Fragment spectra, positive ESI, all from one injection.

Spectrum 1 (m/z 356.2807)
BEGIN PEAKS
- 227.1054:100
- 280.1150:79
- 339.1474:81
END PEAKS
Best ion formula, uncertain: C20H38NO4+. Much of the strong signal is not assigned to this ion. Observed at 3.7 min.

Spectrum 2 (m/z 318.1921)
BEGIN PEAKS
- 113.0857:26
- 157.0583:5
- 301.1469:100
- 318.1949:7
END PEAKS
Ion formula C15H28NO6+; adduct and structure open. A better scan would help confirm this. Much of the strong signal is not assigned to this ion. Observed at 3.7 min.

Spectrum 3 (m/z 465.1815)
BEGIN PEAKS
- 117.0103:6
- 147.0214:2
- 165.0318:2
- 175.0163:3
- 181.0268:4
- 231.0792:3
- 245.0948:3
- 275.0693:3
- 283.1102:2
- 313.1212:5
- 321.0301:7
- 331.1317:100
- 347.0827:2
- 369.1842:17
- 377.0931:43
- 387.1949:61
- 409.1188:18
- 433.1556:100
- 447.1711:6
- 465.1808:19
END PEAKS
Neutral losses: CH4O to 433.1556, C4H8 to 409.1188. Candidate ion formulas, none certain: C20H35O8P2+ (score 0.73, explains 100%). The first would be C20H34O8P2 as [M+H]+. Under C20H35O8P2+: main product ions: 447.1711 C20H33O7P2+, 433.1556 C19H31O7P2+, 409.1188 C16H27O8P2+, 377.0931 C15H23O7P2+, 369.1842 C19H30O5P+, 321.0301 C11H15O7P2+, 313.1212 C15H22O5P+, 181.0268 C5H10O5P+. Observed at 3.8 min.

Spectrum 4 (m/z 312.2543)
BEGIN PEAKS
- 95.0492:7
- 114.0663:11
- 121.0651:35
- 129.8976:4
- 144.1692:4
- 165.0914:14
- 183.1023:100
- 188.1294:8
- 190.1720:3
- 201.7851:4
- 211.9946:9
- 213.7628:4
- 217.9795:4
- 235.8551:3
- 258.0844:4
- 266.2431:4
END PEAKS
[M+NH4]+ of C18H30O3; a weak lead is NP-40, CC(C)(C)CC(C)(C)c1ccc(OCCOCCO)cc1 or something close to it. Observed at 3.9 min.
Assigned peaks: 188.1294 C9H18NO3+; 183.1023 C10H15O3+; 165.0914 C10H13O2+; 121.0651 C8H9O+; 95.0492 C6H7O+
Candidates for C18H30O3 [M+NH4]+, with the chance of each: 0.43 NP-40, CC(C)(C)CC(C)(C)c1ccc(OCCOCCO)cc1; 0.57 something else

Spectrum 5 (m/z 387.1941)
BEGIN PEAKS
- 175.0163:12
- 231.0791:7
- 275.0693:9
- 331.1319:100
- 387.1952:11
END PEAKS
Neutral losses: C4H8 to 331.1319. Candidate ion formulas, none certain: C19H32O6P+ (score 0.57, explains 100%); C24H28NaO3+ (score 0.08, explains 100%). Under C19H32O6P+: fragments: 331.1319 C15H24O6P+, 275.0693 C11H16O6P+, 231.0791 C10H16O4P+, 175.0163 C6H8O4P+. Observed at 3.9 min.

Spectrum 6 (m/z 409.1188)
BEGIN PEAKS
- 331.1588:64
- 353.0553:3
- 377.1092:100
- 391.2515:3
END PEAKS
Likely metal adduct ion. A better scan would help confirm this. Observed at 4.3 min.

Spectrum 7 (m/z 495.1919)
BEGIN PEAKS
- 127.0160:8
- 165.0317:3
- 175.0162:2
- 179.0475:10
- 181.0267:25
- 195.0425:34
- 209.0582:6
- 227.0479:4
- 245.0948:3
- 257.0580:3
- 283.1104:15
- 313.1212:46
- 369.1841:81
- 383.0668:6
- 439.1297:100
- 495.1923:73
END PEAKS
Neutral losses: C4H8 to 439.1297. Candidate ion formulas, none certain: C21H37O9P2+ (score 0.84, explains 100%). The first would be C21H36O9P2 as [M+H]+. Under C21H37O9P2+: fragment formulas: 439.1297 C17H29O9P2+, 383.0668 C13H21O9P2+, 369.1841 C19H30O5P+, 313.1212 C15H22O5P+, 283.1104 C14H20O4P+, 227.0479 C10H12O4P+, 209.0582 C7H14O5P+, 195.0425 C6H12O5P+, 181.0267 C5H10O5P+, 179.0475 C6H12O4P+, 127.0160 C2H8O4P+. Observed at 4.3 min.

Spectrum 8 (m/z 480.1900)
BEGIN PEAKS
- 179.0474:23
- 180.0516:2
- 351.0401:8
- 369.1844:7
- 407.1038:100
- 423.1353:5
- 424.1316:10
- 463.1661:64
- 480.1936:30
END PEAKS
Unknown. Observed at 4.3 min.

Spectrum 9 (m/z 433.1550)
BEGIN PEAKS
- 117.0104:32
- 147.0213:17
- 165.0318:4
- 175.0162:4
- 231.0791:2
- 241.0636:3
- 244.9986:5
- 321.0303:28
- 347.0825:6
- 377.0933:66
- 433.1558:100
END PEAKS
Best ion formula, uncertain: C19H31O7P2+. Observed at 4.3 min.
Assigned peaks: 433.1558 C19H31O7P2+ (precursor); 377.0933 C15H23O7P2+ loss of C4H8; 347.0825 C14H21O6P2+ loss of C5H10O; 321.0303 C11H15O7P2+; 244.9986 C5H11O7P2+; 175.0162 C6H8O4P+; 165.0318 C5H10O4P+; 147.0213 C5H8O3P+
Candidates for C19H30O7P2 [M+H]+, with the chance of each: 0.16 CC(C)(C)c1ccc(OP2(=O)OCC3(COP(=O)(O)C3)CO2)c(C(C)(C)C)c1 (in silico); 0.84 something else

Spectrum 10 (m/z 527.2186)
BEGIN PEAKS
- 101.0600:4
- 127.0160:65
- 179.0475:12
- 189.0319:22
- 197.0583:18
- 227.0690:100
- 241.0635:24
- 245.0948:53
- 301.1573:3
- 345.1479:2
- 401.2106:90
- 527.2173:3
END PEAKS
C22H41O10P2+; most likely C22H40O10P2 as [M+H]+. No structure assigned. Observed at 4.4 min.
Assigned peaks: 527.2173 C22H41O10P2+ (precursor); 401.2106 C20H34O6P+; 245.0948 C11H18O4P+; 241.0635 C11H14O4P+; 227.0690 C7H16O6P+; 197.0583 C6H14O5P+; 189.0319 C7H10O4P+; 179.0475 C6H12O4P+; 127.0160 C2H8O4P+
Candidates for C22H40O10P2 [M+H]+, with the chance of each: 0.14 COP(=O)(OC)OCC(CO)(CO)COP(=O)(OC)Oc1ccc(C(C)(C)C)cc1C(C)(C)C (in silico); 0.86 something else

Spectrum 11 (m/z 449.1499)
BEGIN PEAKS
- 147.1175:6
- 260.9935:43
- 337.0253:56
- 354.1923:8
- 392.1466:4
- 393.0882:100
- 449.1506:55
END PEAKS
Neutral losses: C4H8 to 393.0882. Candidate ion formulas, none certain: C19H31O8P2+ (score 0.65, explains 84%). The first would be C19H30O8P2 as [M+H]+. Under C19H31O8P2+: fragment formulas: 393.0882 C15H23O8P2+, 337.0253 C11H15O8P2+, 260.9935 C5H11O8P2+, 147.1175 C11H15+. Observed at 4.7 min.

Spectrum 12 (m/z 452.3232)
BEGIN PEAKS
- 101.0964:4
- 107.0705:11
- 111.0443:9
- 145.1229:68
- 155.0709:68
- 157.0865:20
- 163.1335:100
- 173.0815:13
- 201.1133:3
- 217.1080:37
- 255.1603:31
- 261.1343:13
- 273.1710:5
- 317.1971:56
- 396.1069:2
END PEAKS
Likely Bis[2-(2-butoxyethoxy)ethyl] hexandioate, CCCCOCCOCCOC(=O)CCCCC(=O)OCCOCCOCCCC (C22H42O8, [M+NH4]+). Observed at 4.9 min.
Assigned peaks: 217.1080 C10H17O5+; 173.0815 C8H13O4+; 163.1335 C8H19O3+ (*OCCOCCOCCCC); 157.0865 C8H13O3+; 155.0709 C8H11O3+; 145.1229 C8H17O2+ (*CCOCCOCCCC); 111.0443 C6H7O2+; 107.0705 C4H11O3+
Candidates for C22H42O8 [M+NH4]+, with the chance of each: 0.72 Bis[2-(2-butoxyethoxy)ethyl] hexandioate, CCCCOCCOCCOC(=O)CCCCC(=O)OCCOCCOCCCC; 0.07 bis[2-[2-(2-methylpropoxy)ethoxy]ethyl] hexanedioate, CC(C)COCCOCCOC(=O)CCCCC(=O)OCCOCCOCC(C)C; 0.03 bis[2-(2-butoxyethoxy)ethyl] 3-methylpentanedioate, CCCCOCCOCCOC(=O)CC(C)CC(=O)OCCOCCOCCCC; 0.18 something else

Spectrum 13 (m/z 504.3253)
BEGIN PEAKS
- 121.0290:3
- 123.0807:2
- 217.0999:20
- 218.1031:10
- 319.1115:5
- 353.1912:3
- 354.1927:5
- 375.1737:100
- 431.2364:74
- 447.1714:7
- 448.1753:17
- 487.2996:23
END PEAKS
Best ion formula, uncertain: C29H47NO4P+. Observed at 4.9 min.
Assigned peaks: 487.2996 C29H44O4P+ loss of NH3; 431.2364 C25H36O4P+ loss of C4H11N; 375.1737 C21H28O4P+; 319.1115 C17H20O4P+; 217.0999 C10H18O3P+
Candidates for C29H43O4P [M+NH4]+, with the chance of each: 0.47 CC(C)(C)c1cc2c(c(C(C)(C)C)c1)OP(=O)(O)Oc1c(cc(C(C)(C)C)cc1C(C)(C)C)C2; 0.53 something else

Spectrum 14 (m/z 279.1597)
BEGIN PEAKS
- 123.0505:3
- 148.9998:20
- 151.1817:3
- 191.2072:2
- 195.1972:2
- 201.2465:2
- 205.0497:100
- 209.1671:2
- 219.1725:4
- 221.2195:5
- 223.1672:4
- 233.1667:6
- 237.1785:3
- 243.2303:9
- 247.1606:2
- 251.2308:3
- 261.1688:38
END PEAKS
Best ion formula, uncertain: C16H23O4+. Much of the strong signal is not assigned to this ion. Observed at 5.0 min.

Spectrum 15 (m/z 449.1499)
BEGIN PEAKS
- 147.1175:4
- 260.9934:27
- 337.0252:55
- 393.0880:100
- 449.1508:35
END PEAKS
Neutral losses: C4H8 to 393.0880. Candidate ion formulas, none certain: C19H31O8P2+ (score 0.47, explains 100%); C24H27NaO5P+ (score 0.10, explains 100%). Observed at 5.0 min.

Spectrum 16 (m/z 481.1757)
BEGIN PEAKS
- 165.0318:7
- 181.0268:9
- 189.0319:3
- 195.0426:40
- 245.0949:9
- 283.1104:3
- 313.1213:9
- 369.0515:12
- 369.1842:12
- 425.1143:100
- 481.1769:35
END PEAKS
Neutral losses: C4H8 to 425.1143. Candidate ion formulas, none certain: C20H35O9P2+ (score 0.46, explains 100%); C25H31NaO6P+ (score 0.22, explains 100%). Observed at 5.1 min.

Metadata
Source: Homo sapiens
Instrument: LTQ Velos ETD
Preparation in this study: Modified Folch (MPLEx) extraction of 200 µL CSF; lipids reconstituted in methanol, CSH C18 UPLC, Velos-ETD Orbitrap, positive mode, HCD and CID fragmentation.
Run details: material: cerebrospinal fluid; clinical group: reference population (no known metabolic disease); method: lipidomics LC-MS/MS positive mode
Study: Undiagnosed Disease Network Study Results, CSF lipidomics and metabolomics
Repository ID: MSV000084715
